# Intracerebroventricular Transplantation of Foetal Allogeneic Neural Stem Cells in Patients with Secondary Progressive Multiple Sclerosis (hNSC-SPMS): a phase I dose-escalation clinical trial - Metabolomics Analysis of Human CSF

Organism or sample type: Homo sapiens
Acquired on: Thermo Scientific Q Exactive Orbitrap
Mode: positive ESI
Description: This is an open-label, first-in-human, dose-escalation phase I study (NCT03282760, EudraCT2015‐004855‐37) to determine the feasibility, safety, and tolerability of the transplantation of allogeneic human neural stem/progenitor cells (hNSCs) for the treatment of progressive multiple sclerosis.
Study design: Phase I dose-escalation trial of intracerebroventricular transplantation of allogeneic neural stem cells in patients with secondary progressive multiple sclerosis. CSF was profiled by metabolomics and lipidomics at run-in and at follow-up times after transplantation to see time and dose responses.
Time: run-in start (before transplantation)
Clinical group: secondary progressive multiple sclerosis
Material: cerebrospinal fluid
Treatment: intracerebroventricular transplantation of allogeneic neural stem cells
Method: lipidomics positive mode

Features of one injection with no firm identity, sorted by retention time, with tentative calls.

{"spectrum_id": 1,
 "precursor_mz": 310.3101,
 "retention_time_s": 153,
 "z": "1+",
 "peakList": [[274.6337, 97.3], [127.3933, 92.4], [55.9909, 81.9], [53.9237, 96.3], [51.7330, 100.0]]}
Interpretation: Ion formula C20H40NO+; adduct and structure open. A better scan would help confirm this. Some main peaks are unassigned, so the spectrum may be mixed.

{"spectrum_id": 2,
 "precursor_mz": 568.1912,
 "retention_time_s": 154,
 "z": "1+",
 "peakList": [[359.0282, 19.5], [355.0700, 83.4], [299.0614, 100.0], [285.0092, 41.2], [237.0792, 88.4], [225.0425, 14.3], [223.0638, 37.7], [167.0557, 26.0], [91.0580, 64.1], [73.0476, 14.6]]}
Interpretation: Reads as siloxane background ion. Estimated probability 0.95.

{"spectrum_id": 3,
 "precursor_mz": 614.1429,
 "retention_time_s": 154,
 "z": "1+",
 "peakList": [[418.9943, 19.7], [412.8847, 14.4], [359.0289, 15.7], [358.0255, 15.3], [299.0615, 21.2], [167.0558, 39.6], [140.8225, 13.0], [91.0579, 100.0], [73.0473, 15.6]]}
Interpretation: Reads as siloxane background ion. Estimated probability 0.95.

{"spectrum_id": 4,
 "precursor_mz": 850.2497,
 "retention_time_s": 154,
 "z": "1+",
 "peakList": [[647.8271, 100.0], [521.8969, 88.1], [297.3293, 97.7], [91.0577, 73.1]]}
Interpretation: Reads as siloxane background ion. A better scan would help confirm this. Estimated probability 0.93.

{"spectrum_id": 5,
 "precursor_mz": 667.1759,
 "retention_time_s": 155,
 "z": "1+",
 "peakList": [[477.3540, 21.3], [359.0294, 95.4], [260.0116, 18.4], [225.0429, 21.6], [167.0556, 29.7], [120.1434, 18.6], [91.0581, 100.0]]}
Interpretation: Reads as siloxane background ion. Estimated probability 0.95.

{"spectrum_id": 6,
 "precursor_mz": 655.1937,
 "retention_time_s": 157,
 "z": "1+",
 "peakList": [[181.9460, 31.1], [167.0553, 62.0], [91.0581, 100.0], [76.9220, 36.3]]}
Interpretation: Reads as siloxane background ion. A better scan would help confirm this. Estimated probability 0.93.

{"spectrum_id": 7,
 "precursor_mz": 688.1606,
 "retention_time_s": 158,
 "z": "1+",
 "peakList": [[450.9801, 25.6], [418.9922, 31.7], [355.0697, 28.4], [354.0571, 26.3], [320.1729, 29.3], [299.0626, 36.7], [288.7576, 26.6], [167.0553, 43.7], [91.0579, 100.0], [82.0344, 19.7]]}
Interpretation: Reads as siloxane background ion. A better scan would help confirm this. Estimated probability 0.93.

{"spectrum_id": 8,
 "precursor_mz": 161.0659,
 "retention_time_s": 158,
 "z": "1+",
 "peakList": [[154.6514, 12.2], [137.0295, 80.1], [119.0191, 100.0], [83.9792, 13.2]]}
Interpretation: Probably not a sample metabolite as such: magnesium adduct ion, MgC5H13O4+. A better scan would help confirm this. Estimated probability 0.79.

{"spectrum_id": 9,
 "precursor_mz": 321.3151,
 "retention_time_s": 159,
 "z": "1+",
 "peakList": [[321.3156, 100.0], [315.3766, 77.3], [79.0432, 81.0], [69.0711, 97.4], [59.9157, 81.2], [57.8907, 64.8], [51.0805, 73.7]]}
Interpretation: Best ion formula, uncertain: C22H41O+. A better scan would help confirm this. Some main peaks are unassigned, so the spectrum may be mixed.

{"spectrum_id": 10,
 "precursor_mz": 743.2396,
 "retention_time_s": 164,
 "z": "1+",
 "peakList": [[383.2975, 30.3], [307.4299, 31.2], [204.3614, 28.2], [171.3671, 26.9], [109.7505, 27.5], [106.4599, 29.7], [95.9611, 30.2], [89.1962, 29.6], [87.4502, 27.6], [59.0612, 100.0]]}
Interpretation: Best ion formula, uncertain: C33H43O19+. A better scan would help confirm this. Some main peaks are unassigned, so the spectrum may be mixed.

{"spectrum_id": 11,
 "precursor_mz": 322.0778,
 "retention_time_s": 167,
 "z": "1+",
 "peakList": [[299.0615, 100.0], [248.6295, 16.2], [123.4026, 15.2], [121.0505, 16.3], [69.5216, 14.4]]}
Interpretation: Reads as siloxane background ion. A better scan would help confirm this. Estimated probability 0.93.

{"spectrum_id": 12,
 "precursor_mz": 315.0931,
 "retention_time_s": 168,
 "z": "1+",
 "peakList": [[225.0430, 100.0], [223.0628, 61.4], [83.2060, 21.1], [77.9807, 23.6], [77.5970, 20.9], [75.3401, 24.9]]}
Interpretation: Reads as siloxane background ion. A better scan would help confirm this. Estimated probability 0.93.

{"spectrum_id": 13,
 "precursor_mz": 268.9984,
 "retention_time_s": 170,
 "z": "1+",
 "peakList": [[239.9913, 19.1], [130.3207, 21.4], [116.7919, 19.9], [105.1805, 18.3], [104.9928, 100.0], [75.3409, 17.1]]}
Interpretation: Probably not a sample metabolite as such: salt cluster ion, C6H9O6Na4+. A better scan would help confirm this. Estimated probability 0.95. The spectrum may be mixed.

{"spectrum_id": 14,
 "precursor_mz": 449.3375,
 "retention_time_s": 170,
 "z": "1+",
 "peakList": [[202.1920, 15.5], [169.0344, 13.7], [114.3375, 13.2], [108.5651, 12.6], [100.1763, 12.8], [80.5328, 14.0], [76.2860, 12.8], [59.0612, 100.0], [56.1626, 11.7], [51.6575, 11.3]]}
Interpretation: Best ion formula, uncertain: C26H45N2O4+.

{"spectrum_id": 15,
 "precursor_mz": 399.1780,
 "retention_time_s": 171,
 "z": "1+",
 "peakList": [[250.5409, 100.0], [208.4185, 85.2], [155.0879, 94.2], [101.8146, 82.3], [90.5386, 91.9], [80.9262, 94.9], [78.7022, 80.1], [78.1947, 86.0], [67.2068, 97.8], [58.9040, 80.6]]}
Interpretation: Ion formula C21H28NaO6+; adduct and structure open. This ion alone may not settle the call. Some main peaks are unassigned, so the spectrum may be mixed.

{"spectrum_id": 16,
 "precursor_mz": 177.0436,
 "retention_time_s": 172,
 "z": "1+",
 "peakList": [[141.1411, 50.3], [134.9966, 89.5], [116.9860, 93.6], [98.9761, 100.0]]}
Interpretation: Probably not a sample metabolite as such: calcium adduct ion, CaC5H13O4+. Estimated probability 0.96.

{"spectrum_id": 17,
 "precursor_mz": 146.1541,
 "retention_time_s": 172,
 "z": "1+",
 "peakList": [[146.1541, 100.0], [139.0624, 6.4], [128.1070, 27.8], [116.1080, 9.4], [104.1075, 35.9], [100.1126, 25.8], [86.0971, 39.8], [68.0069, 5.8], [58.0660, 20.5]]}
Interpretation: Ion C8H20NO+, likely [M+H]+ of C8H19NO; structure open. Estimated probability 0.89.
Peaks:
  146.1541 C8H20NO+ (precursor)
  116.1080 C6H14NO+ (loss of C2H6)
  104.1075 C5H14NO+ (loss of C3H6)
  100.1126 C6H14N+ (loss of C2H6O)
  86.0971 C5H12N+ (loss of C3H8O)
  58.0660 C3H8N+ (loss of C5H12O)

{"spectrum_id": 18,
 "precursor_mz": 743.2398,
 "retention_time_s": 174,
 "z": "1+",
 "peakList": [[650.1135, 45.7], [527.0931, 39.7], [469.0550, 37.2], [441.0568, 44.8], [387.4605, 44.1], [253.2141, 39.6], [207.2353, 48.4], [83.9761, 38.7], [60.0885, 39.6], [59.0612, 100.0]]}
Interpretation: Best ion formula, uncertain: C33H43O19+. A better scan would help confirm this. Some main peaks are unassigned, so the spectrum may be mixed.

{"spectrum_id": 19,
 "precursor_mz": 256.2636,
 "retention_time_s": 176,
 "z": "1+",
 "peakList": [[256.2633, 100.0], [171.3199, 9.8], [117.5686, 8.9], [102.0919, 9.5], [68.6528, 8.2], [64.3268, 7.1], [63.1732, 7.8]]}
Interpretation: Ion formula C16H34NO+; adduct and structure open. A better scan would help confirm this.

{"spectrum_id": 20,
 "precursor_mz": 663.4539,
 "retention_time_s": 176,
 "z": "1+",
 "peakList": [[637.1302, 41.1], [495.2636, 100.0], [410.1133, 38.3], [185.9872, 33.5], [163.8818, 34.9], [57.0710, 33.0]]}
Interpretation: Ion formula C42H64O4P+; adduct and structure open. A better scan would help confirm this.

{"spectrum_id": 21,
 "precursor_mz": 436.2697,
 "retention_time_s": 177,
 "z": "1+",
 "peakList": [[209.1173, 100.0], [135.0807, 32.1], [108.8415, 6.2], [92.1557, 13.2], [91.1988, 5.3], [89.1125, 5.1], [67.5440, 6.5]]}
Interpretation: Best ion formula, uncertain: C24H38NO6+. Estimated probability 0.69.
Peaks:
  209.1173 C12H17O3+
  135.0807 C9H11O+

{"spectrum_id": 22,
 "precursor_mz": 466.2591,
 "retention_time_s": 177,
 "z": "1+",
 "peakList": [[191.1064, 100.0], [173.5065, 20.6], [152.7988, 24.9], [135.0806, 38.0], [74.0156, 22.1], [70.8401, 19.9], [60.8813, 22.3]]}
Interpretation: Best ion formula, uncertain: C28H36NO5+. Estimated probability 0.58.
Peaks:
  191.1064 C12H15O2+
  135.0806 C9H11O+

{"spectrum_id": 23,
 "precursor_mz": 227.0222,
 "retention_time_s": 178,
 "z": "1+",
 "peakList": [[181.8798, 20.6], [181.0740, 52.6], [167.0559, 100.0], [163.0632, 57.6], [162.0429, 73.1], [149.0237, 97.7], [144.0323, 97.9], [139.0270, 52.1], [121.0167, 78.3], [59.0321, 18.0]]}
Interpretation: Reads as siloxane background ion. A better scan would help confirm this. Estimated probability 0.93. The spectrum may be mixed.

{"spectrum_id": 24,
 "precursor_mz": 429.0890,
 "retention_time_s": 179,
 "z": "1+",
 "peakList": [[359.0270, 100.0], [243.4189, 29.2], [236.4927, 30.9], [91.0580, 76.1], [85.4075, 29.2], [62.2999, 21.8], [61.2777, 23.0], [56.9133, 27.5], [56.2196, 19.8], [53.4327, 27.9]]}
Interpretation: Reads as siloxane background ion. A better scan would help confirm this. Estimated probability 0.93.

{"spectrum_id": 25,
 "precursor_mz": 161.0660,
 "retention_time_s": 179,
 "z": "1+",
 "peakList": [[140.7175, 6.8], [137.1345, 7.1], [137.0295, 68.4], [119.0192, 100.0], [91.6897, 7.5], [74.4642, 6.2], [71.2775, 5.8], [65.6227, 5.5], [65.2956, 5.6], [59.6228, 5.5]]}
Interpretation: Probably not a sample metabolite as such: magnesium adduct ion, MgC5H13O4+. A better scan would help confirm this. Estimated probability 0.79.

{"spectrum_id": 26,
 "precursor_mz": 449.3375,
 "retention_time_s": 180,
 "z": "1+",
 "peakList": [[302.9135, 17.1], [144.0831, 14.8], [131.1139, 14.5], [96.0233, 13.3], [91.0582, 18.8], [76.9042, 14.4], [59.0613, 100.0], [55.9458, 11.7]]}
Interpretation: Best ion formula, uncertain: C26H45N2O4+. A better scan would help confirm this.

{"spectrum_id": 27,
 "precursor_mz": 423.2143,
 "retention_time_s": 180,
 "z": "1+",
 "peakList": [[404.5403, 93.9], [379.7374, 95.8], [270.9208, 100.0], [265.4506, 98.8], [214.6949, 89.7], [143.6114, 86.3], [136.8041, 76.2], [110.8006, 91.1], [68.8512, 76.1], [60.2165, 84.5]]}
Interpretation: Best ion formula, uncertain: C24H32NaO5+. This ion alone may not settle the call. Some main peaks are unassigned, so the spectrum may be mixed.

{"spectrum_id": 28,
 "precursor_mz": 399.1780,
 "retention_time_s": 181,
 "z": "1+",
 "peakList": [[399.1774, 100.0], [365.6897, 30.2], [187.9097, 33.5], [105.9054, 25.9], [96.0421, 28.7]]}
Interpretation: Ion formula C21H28NaO6+; adduct and structure open. This ion alone may not settle the call.

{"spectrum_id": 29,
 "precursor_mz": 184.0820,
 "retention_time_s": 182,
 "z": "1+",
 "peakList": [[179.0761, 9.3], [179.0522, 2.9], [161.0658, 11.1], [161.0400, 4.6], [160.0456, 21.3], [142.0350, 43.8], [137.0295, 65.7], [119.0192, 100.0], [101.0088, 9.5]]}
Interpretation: Probably not a sample metabolite as such: magnesium adduct ion, MgC7H14NO3+. Estimated probability 0.67.

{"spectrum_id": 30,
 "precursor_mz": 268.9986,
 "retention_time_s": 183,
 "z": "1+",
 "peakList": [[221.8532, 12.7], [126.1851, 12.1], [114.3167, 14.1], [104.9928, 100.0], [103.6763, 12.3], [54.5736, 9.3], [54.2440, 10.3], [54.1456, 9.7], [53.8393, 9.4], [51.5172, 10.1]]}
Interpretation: Probably not a sample metabolite as such: salt cluster ion, C6H9O6Na4+. A better scan would help confirm this. Estimated probability 0.95. The spectrum may be mixed.
